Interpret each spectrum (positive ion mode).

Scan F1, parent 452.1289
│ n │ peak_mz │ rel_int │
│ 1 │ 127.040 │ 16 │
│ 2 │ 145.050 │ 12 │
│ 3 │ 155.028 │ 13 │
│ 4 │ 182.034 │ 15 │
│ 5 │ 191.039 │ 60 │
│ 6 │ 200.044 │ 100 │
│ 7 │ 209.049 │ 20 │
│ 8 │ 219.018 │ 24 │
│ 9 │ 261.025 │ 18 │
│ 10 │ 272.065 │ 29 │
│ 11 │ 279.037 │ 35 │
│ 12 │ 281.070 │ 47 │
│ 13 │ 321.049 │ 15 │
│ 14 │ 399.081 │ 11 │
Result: Neutral losses: C6H12O6 to 272.065. No formula scored well. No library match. Eluted at 0.4 min.

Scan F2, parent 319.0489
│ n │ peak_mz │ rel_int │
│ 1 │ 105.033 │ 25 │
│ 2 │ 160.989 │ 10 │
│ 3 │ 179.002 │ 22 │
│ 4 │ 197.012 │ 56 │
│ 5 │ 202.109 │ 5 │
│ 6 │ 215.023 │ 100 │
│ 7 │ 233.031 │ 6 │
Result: Formula candidates: C13H11N4O4S+, score 0.39. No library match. Eluted at 3.6 min.

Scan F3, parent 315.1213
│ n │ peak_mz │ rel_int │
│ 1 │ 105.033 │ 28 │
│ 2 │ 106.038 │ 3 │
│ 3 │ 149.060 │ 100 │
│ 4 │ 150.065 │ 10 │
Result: [M+H]+ of C18H18O5, probably Diethylene glycol dibenzoate, O=C(OCCOCCOC(=O)c1ccccc1)c1ccccc1. Eluted at 6.5 min.
Peak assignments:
  105.033 C7H5O+ benzoyl
  149.060 C9H9O2+ (*CCOC(=O)c1ccccc1)
Ranked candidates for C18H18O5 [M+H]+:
  Diethylene glycol dibenzoate, O=C(OCCOCCOC(=O)c1ccccc1)c1ccccc1 (0.84)
  not listed (0.16)

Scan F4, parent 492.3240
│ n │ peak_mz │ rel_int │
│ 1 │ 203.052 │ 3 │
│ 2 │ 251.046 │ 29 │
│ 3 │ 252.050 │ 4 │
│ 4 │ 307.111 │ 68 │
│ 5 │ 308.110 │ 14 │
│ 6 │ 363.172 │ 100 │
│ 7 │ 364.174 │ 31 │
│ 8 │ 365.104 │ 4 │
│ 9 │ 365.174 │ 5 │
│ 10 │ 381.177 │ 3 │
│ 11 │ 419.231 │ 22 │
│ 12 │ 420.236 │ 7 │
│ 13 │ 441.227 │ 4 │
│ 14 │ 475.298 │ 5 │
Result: Tentatively bis(2,4-ditert-butylphenyl) hydrogen phosphate, CC(C)(C)c1ccc(OP(=O)(O)Oc2ccc(C(C)(C)C)cc2C(C)(C)C)c(C(C)(C)C)c1 (C28H43O4P, [M+NH4]+). Class: Organic phosphoric acids and derivatives. Eluted at 8.2 min.
Peak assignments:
  251.046 C12H12O4P+
  307.111 C16H20O4P+
  363.172 C20H28O4P+
  419.231 C24H36O4P+ loss of C4H11N
  475.298 C28H44O4P+ loss of NH3
Ranked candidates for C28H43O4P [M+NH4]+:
  bis(2,4-ditert-butylphenyl) hydrogen phosphate, CC(C)(C)c1ccc(OP(=O)(O)Oc2ccc(C(C)(C)C)cc2C(C)(C)C)c(C(C)(C)C)c1 (0.63)
  bis(2,6-ditert-butylphenyl) hydrogen phosphate, CC(C)(C)c1cccc(C(C)(C)C)c1OP(=O)(O)Oc1c(C(C)(C)C)cccc1C(C)(C)C (0.04)
  bis(3,5-ditert-butylphenyl) hydrogen phosphate, CC(C)(C)c1cc(OP(=O)(O)Oc2cc(C(C)(C)C)cc(C(C)(C)C)c2)cc(C(C)(C)C)c1 (0.03)
  not listed (0.30)

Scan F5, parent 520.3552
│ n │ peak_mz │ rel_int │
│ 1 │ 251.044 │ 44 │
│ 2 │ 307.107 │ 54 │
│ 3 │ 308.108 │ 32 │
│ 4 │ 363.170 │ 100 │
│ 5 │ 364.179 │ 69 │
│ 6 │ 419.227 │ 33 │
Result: Tentatively bis(2,4-ditert-butylphenyl) ethyl phosphate, CCOP(=O)(Oc1ccc(C(C)(C)C)cc1C(C)(C)C)Oc1ccc(C(C)(C)C)cc1C(C)(C)C (C30H47O4P, [M+NH4]+). Eluted at 8.3 min.
Peak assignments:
  307.107 C16H20O4P+
  363.170 C20H28O4P+
  364.179 C20H29O4P+•
Ranked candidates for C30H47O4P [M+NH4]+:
  bis(2,4-ditert-butylphenyl) ethyl phosphate, CCOP(=O)(Oc1ccc(C(C)(C)C)cc1C(C)(C)C)Oc1ccc(C(C)(C)C)cc1C(C)(C)C (0.66)
  not listed (0.34)

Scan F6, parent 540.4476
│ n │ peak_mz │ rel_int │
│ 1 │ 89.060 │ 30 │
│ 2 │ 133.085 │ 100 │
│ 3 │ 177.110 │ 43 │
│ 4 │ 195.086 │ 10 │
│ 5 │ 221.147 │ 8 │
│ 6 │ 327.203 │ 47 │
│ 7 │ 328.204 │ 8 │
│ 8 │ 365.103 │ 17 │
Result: Tentatively CCCCCCCCCCCCCCOCCOCCOCCOCCOCCOCCOCCO or a related isomer (C28H58O8, [M+NH4]+). Class: Organooxygen compounds. Eluted at 8.5 min.
Peak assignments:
  195.086 C7H15O6+
Ranked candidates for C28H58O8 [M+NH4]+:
  CCCCCCCCCCCCCCOCCOCCOCCOCCOCCOCCOCCO (0.58)
  not listed (0.42)

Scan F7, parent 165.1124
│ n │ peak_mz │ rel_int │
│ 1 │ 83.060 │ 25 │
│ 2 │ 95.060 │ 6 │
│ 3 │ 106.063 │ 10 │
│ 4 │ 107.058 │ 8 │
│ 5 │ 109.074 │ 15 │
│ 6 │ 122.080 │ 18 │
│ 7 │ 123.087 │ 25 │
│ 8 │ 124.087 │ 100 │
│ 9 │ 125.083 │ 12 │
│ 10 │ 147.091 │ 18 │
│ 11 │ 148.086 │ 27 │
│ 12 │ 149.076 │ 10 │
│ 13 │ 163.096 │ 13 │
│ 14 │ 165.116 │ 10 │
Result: Neutral losses: NH3 to 148.086. Formula candidates: C8H13N4+, score 0.76. If C8H13N4+: fragment formulas: 148.086 C8H10N3+, 125.083 C5H9N4+, 124.087 C6H10N3+, 95.060 C5H7N2+, 83.060 C4H7N2+. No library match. Eluted at 13.1 min.

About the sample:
Source given for the study: food metagenome
MS platform: maXis
Run details: material: Root_beer; extract: ethanol; method: C18 RP-UHPLC, positive mode, maXis Impact
Project: GFOP - Food - Plate8 normalLQ
Keywords: Global FoodOmics, GFOP, food, beverage, liquid, metabolome
